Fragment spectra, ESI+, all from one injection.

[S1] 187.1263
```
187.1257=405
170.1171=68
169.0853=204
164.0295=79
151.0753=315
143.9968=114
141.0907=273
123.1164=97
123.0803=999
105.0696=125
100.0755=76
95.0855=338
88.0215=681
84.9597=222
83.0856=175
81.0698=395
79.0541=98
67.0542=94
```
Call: Best ion formula, uncertain: C9H19N2S+. It comes off at 4.9 min.

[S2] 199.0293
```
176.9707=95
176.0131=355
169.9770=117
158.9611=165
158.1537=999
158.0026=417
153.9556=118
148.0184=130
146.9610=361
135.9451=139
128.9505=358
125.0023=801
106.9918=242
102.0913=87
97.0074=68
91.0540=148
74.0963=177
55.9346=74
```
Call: Reads as iron adduct ion (FeC7H13NO2+). Estimated probability 0.97. It comes off at 4.9 min.

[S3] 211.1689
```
211.1691=128 C13H23O2+ (precursor)
193.1589=156 C13H21O+ (loss of H2O)
175.1476=350 C13H19+ (loss of 2 H2O)
170.0961=572
149.0595=999
135.1163=116 C10H15+ (loss of C3H8O2)
133.1012=206 C10H13+ (loss of C3H10O2)
119.0854=129
109.1011=264 C8H13+
105.0334=575
99.0440=204 C5H7O2+
97.1011=136 C7H13+
95.0854=350 C7H11+
93.0697=135 C7H9+
88.9523=181
83.0855=170 C6H11+
81.0698=190 C6H9+
69.0699=133 C5H9+
```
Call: Ion C13H23O2+, likely [M+H]+ of C13H22O2; structure open. Estimated probability 0.82. It comes off at 4.9 min.

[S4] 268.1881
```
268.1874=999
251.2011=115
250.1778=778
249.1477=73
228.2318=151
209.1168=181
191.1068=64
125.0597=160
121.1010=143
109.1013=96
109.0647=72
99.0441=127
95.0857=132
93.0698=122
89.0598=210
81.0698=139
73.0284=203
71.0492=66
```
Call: Losses from the precursor: H2O to 250.1778. By mass alone: 89.0598 C4H9O2+, 73.0284 C3H5O2+, 71.0492 C4H7O+. Candidate ion formulas, none certain: C13H27NNaO3+ 0.33. It comes off at 5.0 min.

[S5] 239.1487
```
239.1466=90 C10H23O6+ (precursor)
221.1171=81
216.0106=101
198.0011=97
197.0125=73
195.1226=130 C8H19O5+ (loss of C2H4O)
183.1013=169
165.0909=69
163.0748=175
137.0962=86 C9H13O+
133.0858=433 C6H13O3+
109.0646=64 C7H9O+
105.0333=420 C7H5O+
95.0854=77 C7H11+
95.0490=90 C6H7O+
89.0596=999 C4H9O2+
59.0494=86 C3H7O+
57.0702=126 C4H9+
```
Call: [M+H]+ of C10H22O6; a weak lead is pentaethylene glycol, OCCOCCOCCOCCOCCO or something close to it. Estimated probability 0.70. It comes off at 5.0 min.
Structure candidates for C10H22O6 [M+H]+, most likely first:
- 0.31 pentaethylene glycol, OCCOCCOCCOCCOCCO
- 0.69 not listed

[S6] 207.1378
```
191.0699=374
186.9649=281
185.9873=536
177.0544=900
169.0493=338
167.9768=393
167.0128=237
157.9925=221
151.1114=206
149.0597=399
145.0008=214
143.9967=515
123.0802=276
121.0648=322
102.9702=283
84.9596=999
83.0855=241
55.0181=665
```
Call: The ion is C13H19O2+. A better scan would help confirm this. Some main peaks are unassigned, so the spectrum may be mixed. It comes off at 5.0 min.

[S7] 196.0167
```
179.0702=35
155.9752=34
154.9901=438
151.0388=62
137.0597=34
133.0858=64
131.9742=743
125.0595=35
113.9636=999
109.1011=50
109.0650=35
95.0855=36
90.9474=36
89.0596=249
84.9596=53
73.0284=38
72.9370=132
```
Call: Reads as iron adduct ion (FeC6H10N3O+). Estimated probability 0.73. It comes off at 5.0 min.

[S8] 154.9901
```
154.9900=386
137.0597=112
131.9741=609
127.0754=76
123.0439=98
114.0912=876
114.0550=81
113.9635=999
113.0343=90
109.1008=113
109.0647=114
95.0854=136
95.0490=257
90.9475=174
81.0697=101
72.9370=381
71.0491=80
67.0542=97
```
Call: Reads as iron adduct ion (FeC4H7N2O+). A better scan would help confirm this. Estimated probability 0.87. It comes off at 5.0 min.

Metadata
MS platform: Q Exactive
This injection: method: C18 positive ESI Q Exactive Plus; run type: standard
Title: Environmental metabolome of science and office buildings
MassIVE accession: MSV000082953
